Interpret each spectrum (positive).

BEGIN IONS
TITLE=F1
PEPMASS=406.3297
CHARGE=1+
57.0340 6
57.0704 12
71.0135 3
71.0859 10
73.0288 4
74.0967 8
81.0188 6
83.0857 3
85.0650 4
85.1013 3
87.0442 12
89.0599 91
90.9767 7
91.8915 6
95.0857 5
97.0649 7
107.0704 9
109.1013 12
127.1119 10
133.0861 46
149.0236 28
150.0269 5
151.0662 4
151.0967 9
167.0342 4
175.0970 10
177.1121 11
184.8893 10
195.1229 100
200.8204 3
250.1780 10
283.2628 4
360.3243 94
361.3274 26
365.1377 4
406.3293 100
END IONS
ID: Neutral losses: CH2O2 to 360.3243. Ion C23H45NNaO3+, likely [M+Na]+ of C23H45NO3; structure open. This ion alone may not settle the call. Confidence 0.85. It comes off at 404 s.

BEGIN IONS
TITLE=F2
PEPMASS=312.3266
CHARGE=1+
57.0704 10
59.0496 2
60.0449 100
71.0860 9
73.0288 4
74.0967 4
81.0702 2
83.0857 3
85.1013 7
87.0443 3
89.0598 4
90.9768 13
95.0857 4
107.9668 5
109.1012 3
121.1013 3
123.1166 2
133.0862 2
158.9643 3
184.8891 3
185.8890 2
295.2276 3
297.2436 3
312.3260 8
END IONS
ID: Ion C20H42NO+, likely [M+H]+ of C20H41NO; structure open. Confidence 0.87. It comes off at 405 s.
Structure candidates for C20H41NO [M+H]+, most likely first: N-octadecylacetamide, CCCCCCCCCCCCCCCCCCNC(C)=O (0.07); N-octadecan-2-ylacetamide, CCCCCCCCCCCCCCCCC(C)NC(C)=O (0.05); other (0.88)

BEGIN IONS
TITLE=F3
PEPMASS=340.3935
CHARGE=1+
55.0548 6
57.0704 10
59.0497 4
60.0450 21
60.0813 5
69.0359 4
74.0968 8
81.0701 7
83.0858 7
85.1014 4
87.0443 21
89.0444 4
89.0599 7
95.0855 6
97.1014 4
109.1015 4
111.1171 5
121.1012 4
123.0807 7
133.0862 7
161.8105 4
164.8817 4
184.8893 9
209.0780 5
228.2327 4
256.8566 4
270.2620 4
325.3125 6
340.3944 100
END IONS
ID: By mass alone: 133.0862 C6H13O3+, 89.0599 C4H9O2+, 87.0443 C4H7O2+, 83.0858 C6H11+, 81.0701 C6H9+, 74.0968 C4H12N+, 60.0450 C2H6NO+, 57.0704 C4H9+. Often a marker: 133.0862 (polyethylene glycol unit), 89.0599 (polyethylene glycol unit); isomers are possible. It comes off at 415 s.

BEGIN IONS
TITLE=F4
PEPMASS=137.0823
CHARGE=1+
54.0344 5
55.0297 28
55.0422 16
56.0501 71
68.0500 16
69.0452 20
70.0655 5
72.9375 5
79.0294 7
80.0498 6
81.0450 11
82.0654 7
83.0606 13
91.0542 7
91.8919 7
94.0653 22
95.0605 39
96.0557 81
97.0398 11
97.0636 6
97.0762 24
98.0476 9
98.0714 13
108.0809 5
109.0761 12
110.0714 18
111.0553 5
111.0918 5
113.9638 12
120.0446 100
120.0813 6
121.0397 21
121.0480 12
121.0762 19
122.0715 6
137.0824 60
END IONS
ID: Neutral losses: HCN to 110.0714. Main product ions: 96.0557 C4H6N3+, 95.0605 C5H7N2+, 56.0501 C3H6N+. Composition C6H9N4+; not identified further. Confidence 0.96. It comes off at 417 s.

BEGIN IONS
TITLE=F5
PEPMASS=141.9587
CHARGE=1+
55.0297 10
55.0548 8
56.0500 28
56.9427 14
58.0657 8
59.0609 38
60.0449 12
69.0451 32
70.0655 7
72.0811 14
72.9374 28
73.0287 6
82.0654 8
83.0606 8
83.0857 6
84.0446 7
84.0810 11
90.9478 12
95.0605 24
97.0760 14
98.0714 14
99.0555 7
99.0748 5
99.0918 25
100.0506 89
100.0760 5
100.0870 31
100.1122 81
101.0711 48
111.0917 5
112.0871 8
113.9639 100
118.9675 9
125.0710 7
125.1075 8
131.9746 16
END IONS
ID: Likely iron adduct ion: FeC3H4NO2+. This scan alone may not settle the call. Confidence 0.94. It comes off at 422 s.

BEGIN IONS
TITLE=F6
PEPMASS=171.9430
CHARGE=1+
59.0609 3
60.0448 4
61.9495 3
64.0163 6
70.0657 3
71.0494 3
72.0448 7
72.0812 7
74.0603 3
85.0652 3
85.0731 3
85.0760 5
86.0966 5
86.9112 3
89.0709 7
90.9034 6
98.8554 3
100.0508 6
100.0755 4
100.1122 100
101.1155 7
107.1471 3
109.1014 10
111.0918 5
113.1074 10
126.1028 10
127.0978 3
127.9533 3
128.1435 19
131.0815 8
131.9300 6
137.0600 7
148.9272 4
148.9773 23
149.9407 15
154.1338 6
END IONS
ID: Not annotated. It comes off at 426 s.

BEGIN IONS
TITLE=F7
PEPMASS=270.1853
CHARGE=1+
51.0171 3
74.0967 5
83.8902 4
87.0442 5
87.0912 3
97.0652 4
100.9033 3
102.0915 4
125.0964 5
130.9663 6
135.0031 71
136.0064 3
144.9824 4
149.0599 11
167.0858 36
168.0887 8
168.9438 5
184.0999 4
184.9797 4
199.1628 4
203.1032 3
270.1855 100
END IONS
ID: By mass alone: 125.0964 C8H13O+, 97.0652 C6H9O+, 74.0967 C4H12N+. It comes off at 444 s.

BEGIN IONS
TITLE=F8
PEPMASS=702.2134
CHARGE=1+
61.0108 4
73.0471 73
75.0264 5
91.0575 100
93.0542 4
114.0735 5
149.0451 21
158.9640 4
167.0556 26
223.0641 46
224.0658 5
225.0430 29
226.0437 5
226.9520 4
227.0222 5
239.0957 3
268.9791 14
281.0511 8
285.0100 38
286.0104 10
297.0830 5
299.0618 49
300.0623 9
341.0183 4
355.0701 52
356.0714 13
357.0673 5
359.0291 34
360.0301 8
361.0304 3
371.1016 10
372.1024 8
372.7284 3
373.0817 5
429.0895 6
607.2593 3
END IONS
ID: Reads as siloxane background ion. Confidence 0.95. It comes off at 446 s.

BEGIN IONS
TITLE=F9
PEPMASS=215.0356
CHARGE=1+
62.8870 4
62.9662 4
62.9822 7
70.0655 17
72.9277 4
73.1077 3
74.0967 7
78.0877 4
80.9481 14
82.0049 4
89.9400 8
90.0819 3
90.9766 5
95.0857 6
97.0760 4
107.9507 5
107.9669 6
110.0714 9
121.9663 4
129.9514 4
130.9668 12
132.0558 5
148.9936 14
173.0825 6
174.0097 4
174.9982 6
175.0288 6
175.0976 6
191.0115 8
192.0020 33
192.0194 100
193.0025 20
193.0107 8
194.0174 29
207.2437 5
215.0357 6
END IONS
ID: Likely iron adduct ion: FeC6H13N3O2+. Confidence 0.86. It comes off at 461 s.

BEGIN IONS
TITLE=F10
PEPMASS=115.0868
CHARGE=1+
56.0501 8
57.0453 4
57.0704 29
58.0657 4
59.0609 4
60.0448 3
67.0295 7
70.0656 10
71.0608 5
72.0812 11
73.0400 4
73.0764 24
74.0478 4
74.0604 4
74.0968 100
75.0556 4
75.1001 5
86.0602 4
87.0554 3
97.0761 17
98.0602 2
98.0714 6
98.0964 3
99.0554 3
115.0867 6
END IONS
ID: Neutral losses: H2O to 97.0761, C2H2O to 73.0764, HNCO to 72.0812. Ion C5H11N2O+, likely [M+H]+ of C5H10N2O; structure open. It comes off at 469 s.

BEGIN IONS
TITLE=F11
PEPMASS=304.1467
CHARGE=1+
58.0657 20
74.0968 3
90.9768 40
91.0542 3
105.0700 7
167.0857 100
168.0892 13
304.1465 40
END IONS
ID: By mass alone: 105.0700 C8H9+, 58.0657 C3H8N+. It comes off at 483 s.

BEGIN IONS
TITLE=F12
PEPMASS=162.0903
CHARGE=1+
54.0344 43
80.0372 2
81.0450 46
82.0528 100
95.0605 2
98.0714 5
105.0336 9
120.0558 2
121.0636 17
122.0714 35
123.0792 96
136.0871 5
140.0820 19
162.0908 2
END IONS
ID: By mass alone: 122.0714 C6H8N3+, 54.0344 C3H4N+. It comes off at 483 s.

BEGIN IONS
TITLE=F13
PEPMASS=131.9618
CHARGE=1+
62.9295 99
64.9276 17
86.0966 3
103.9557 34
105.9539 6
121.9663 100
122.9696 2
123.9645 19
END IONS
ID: Reads as inorganic or metal-containing ion. Confidence 0.80. It comes off at 487 s.

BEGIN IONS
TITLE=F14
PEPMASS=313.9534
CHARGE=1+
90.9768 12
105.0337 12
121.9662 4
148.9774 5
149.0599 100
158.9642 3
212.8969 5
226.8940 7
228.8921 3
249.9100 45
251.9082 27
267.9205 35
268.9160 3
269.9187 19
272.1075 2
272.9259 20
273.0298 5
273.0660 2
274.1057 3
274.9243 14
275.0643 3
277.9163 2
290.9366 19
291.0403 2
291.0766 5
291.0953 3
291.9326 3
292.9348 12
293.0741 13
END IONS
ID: Reads as inorganic or metal-containing ion. Confidence 0.80. It comes off at 488 s.

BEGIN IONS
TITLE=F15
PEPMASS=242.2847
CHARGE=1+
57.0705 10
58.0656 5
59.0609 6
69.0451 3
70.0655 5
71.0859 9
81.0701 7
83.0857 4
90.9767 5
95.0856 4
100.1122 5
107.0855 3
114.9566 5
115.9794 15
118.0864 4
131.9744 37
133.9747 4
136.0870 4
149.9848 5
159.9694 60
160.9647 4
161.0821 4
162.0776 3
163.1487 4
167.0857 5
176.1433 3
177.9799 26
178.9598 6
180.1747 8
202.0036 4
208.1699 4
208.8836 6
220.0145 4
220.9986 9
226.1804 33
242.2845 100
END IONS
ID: Fragments: 100.1122 C6H14N+, 83.0857 C6H11+, 71.0859 C5H11+, 58.0656 C3H8N+, 57.0705 C4H9+. Tentative composition C16H36N+. Some main peaks are unassigned, so the spectrum may be mixed. It comes off at 492 s.

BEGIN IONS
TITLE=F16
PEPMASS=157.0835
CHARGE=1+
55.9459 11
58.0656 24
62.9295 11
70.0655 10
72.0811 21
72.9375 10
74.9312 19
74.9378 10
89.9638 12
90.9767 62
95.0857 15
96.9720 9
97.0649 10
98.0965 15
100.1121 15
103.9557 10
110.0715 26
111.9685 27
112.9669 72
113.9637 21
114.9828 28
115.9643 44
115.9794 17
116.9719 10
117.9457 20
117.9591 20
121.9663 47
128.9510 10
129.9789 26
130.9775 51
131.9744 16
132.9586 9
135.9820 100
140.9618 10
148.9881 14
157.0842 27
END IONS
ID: By mass alone: 110.0715 C5H8N3+. Often a marker: 110.0715 (histidine immonium); isomers are possible. It comes off at 493 s.

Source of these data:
Acquired on: Q Exactive
Study design: Pregnant mouse dams were given ampicillin or PBS either before delivery (antepartum) or after birth (postpartum). Fecal and serum samples from dams and infants were profiled by untargeted LC-MS/MS over time to see how maternal antibiotics change the metabolome.
Run type: blank
Method: C18 positive mode DDA Q Exactive
Dataset: Maternal Infant Mouse Antibiotics
Keywords: antibiotics, milk
